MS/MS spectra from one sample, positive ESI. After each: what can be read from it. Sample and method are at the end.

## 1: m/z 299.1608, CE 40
100.076 (100%) <C5H10NO+>; 124.076 (5%) <C7H10NO+>; 129.103 (9%) <C6H13N2O+>; 256.997 (9%)
ID: Best ion formula, uncertain: C14H23N2O5+. This scan alone may not settle the call.

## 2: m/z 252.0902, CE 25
70.065 (12%) <C4H8N+>; 104.107 (9%) <C5H14NO+>; 113.060 (11%) <C6H9O2+>; 127.050 (9%); 133.989 (7%); 136.023 (8%);
144.066 (21%) <C6H10NO3+>; 145.032 (100%) <C6H9O2S+>; 163.042 (12%) <C6H11O3S+ (loss of C3H7NO2)>; 163.988 (7%); 217.053 (13%) <C9H13O4S+ (loss of H2O + NH3)>; 224.092 (8%);
234.077 (10%); 252.087 (21%)
ID: Best ion formula, uncertain: C9H18NO5S+.

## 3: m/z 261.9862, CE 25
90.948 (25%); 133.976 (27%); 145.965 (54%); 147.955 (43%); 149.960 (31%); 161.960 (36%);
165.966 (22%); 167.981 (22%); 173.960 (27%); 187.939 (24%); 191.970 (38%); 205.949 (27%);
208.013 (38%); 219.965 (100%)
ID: Reads as inorganic or metal-containing ion.

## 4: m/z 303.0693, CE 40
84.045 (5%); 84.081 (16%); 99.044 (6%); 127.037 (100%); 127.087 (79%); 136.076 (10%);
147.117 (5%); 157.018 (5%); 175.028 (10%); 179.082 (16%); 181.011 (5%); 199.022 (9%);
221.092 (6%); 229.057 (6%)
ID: Losses from the precursor: C6H8O6 to 127.037. Fragments with one fitting formula: 99.044 C5H7O2+, 84.081 C5H10N+. Possible markers: 84.081 (lysine or pipecolate immonium). No confident formula. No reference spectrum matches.

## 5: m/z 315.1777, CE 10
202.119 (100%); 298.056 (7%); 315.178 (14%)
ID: No confident formula. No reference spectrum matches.

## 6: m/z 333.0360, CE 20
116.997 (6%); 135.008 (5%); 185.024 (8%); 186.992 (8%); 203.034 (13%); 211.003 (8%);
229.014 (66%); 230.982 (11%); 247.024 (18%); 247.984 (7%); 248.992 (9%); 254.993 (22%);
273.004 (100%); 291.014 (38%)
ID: Reads as metal adduct ion.

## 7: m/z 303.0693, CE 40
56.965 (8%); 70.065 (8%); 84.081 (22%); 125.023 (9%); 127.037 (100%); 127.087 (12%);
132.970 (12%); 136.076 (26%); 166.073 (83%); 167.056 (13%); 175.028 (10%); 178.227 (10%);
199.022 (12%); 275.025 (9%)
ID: Losses from the precursor: C6H8O6 to 127.037. Fragments with one fitting formula: 167.056 C6H7N4O2+, 125.023 C6H5O3+, 84.081 C5H10N+, 70.065 C4H8N+. Possible markers: 84.081 (lysine or pipecolate immonium). No confident formula. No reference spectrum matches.

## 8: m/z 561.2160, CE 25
147.077 (11%) <C5H11N2O3+>; 173.056 (6%) <C6H9N2O4+>; 198.088 (6%) <C8H12N3O3+>; 225.087 (29%) <C10H13N2O4+>; 244.093 (15%) <C9H14N3O5+>; 254.114 (4%) <C11H16N3O4+>;
301.114 (9%); 351.130 (16%); 369.141 (9%); 397.136 (100%); 422.168 (5%) <C18H24N5O7+>; 432.173 (6%) <C16H26N5O9+>;
468.173 (16%) <C19H26N5O9+ (loss of C2H7NO3)>; 561.215 (4%) <precursor>
ID: C21H33N6O12+; most likely C21H32N6O12 as [M+H]+. No structure assigned. This scan alone may not settle the call.

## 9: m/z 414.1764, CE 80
56.965 (15%); 70.065 (20%) <C4H8N+>; 79.055 (23%) <C6H7+>; 85.029 (12%) <C4H5O2+>; 91.054 (19%) <C7H7+>; 95.013 (11%) <C5H3O2+>;
95.049 (21%) <C6H7O+>; 105.045 (8%); 107.049 (100%) <C7H7O+>; 131.049 (11%) <C9H7O+>; 144.057 (9%); 145.065 (18%) <C10H9O+>;
158.073 (9%); 208.006 (9%)
ID: Best ion formula, uncertain: C19H28NO9+.

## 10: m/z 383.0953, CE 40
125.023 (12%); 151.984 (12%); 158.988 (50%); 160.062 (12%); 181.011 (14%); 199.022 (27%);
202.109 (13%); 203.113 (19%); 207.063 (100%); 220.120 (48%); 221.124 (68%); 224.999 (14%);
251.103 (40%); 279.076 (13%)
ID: Ion formula C15H20NaO10+; adduct and structure open. This ion alone may not settle the call. Much of the strong signal is not assigned to this ion.

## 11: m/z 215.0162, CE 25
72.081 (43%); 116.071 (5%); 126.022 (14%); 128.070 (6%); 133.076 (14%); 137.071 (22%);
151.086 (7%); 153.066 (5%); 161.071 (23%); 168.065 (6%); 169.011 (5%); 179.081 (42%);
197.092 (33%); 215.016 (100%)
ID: Best ion formula, uncertain: C6H8NaO7+. This spectrum alone may not be enough to confirm it. Much of the strong signal is not assigned to this ion.

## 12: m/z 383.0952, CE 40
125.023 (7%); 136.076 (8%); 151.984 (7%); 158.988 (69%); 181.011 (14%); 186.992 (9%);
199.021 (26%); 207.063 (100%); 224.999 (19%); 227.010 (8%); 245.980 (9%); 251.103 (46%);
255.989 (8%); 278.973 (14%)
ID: Ion formula C15H20NaO10+; adduct and structure open. This ion alone may not settle the call.

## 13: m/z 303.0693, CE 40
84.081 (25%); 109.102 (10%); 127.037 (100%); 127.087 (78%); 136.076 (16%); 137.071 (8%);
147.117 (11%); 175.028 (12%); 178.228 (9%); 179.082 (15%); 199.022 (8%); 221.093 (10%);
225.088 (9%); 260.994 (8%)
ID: Losses from the precursor: C6H8O6 to 127.037. Fragments with one fitting formula: 137.071 C7H9N2O+, 84.081 C5H10N+. Possible markers: 84.081 (lysine or pipecolate immonium). No confident formula. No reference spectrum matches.

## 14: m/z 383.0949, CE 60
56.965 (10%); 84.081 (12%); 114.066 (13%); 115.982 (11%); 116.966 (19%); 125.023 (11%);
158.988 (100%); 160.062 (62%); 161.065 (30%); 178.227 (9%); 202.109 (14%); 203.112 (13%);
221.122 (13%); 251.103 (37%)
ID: Fragments with one fitting formula: 160.062 C7H6N5+, 125.023 C6H5O3+, 114.066 C4H8N3O+, 84.081 C5H10N+. No confident formula. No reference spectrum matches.

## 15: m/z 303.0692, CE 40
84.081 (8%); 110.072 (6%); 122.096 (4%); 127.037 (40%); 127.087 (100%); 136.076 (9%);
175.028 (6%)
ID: Losses from the precursor: C6H8O6 to 127.037. Fragments with one fitting formula: 110.072 C5H8N3+, 84.081 C5H10N+. No confident formula. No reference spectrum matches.

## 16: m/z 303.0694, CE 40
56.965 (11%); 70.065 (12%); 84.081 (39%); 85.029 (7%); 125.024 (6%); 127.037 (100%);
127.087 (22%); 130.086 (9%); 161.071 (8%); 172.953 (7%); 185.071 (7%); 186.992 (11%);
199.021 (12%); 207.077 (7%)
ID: Losses from the precursor: C6H8O6 to 127.037. Fragments with one fitting formula: 125.024 C6H5O3+, 85.029 C4H5O2+, 84.081 C5H10N+, 70.065 C4H8N+. Possible markers: 84.081 (lysine or pipecolate immonium). No confident formula. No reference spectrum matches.

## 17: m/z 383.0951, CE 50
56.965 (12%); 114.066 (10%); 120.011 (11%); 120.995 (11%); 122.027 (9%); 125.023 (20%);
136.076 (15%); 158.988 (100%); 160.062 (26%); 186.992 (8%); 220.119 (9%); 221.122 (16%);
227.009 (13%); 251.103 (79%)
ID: Ion formula C15H20NaO10+; adduct and structure open. This ion alone may not settle the call. Much of the strong signal is not assigned to this ion.

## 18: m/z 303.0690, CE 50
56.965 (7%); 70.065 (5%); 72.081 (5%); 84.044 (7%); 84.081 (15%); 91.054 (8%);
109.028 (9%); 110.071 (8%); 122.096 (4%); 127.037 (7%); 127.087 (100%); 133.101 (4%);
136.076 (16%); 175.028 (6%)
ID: Fragments with one fitting formula: 110.071 C5H8N3+, 109.028 C6H5O2+, 91.054 C7H7+, 84.081 C5H10N+, 84.044 C4H6NO+, 72.081 C4H10N+. No confident formula. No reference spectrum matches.

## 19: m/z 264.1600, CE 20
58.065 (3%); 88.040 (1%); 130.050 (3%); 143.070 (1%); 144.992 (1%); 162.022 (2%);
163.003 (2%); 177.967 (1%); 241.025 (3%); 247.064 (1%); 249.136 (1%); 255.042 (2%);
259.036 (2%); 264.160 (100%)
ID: Best ion formula, uncertain: C15H22NO3+.

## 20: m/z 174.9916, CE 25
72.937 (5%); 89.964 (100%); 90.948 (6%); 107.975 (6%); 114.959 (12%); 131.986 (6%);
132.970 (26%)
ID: Reads as inorganic or metal-containing ion.

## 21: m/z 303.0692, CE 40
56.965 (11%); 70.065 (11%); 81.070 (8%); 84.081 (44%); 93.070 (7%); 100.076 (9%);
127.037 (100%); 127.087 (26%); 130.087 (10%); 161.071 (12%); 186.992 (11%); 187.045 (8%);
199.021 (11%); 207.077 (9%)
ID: Losses from the precursor: C6H8O6 to 127.037. Fragments with one fitting formula: 100.076 C5H10NO+, 93.070 C7H9+, 84.081 C5H10N+, 81.070 C6H9+, 70.065 C4H8N+. Possible markers: 84.081 (lysine or pipecolate immonium). No confident formula. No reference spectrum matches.

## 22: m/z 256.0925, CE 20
89.060 (2%) <C4H9O2+>; 133.086 (2%); 196.072 (17%) <C8H10N3O3+ (loss of C2H4O2)>; 210.088 (13%) <C9H12N3O3+ (loss of CH2O2)>; 214.039 (3%); 239.149 (2%);
256.093 (100%) <precursor>
ID: Best ion formula, uncertain: C10H14N3O5+.

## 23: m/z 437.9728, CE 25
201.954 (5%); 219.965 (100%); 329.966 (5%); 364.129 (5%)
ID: Reads as inorganic or metal-containing ion.

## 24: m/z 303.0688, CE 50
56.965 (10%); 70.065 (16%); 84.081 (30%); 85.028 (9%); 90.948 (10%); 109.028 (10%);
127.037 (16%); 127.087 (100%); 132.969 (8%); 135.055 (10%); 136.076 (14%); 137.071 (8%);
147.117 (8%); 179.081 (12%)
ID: Losses from the precursor: C6H8O6 to 127.037. Fragments with one fitting formula: 137.071 C7H9N2O+, 109.028 C6H5O2+, 85.028 C4H5O2+, 84.081 C5H10N+, 70.065 C4H8N+. Possible markers: 84.081 (lysine or pipecolate immonium), 70.065 (proline immonium). Ranked ion formulas (unconfirmed): C8H11N6O7+ (score 0.16, explains 75%). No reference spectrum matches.

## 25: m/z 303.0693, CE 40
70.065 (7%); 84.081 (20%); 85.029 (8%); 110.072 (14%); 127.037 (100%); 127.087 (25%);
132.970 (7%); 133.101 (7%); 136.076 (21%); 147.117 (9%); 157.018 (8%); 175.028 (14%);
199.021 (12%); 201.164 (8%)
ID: Losses from the precursor: C6H8O6 to 127.037. Fragments with one fitting formula: 133.101 C10H13+, 110.072 C5H8N3+, 85.029 C4H5O2+, 84.081 C5H10N+, 70.065 C4H8N+. Possible markers: 84.081 (lysine or pipecolate immonium). No confident formula. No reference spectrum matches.

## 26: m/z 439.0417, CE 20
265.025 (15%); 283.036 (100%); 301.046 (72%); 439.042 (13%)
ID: Ranked ion formulas (unconfirmed): C20H11N2O10+ (score 0.26, explains 87%). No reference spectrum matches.

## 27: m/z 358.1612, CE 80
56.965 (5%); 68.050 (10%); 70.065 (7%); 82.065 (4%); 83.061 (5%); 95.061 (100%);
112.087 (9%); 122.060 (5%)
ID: Ranked ion formulas (unconfirmed): C15H24N3O7+ (score 0.59, explains 91%). Top candidate: [M+H]+ of C15H23N3O7. If C15H24N3O7+: assigned ions: 122.060 C7H8NO+, 112.087 C5H10N3+, 95.061 C5H7N2+, 83.061 C4H7N2+, 82.065 C5H8N+, 70.065 C4H8N+, 68.050 C4H6N+. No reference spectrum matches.

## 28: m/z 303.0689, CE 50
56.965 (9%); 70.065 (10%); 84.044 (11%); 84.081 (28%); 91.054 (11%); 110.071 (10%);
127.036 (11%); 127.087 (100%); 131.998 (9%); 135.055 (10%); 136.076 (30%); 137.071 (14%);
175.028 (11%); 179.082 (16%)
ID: Losses from the precursor: C6H8O6 to 127.036. Fragments with one fitting formula: 137.071 C7H9N2O+, 110.071 C5H8N3+, 91.054 C7H7+, 84.081 C5H10N+, 84.044 C4H6NO+, 70.065 C4H8N+. Possible markers: 84.081 (lysine or pipecolate immonium). Ranked ion formulas (unconfirmed): C8H11N6O7+ (score 0.09, explains 78%). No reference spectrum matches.

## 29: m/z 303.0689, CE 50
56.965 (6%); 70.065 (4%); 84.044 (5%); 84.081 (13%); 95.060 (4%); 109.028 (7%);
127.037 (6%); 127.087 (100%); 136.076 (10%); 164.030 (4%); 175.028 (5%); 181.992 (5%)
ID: Fragments with one fitting formula: 109.028 C6H5O2+, 84.081 C5H10N+. No confident formula. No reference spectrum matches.

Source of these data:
Organism listed for the study: Homo sapiens
Dataset: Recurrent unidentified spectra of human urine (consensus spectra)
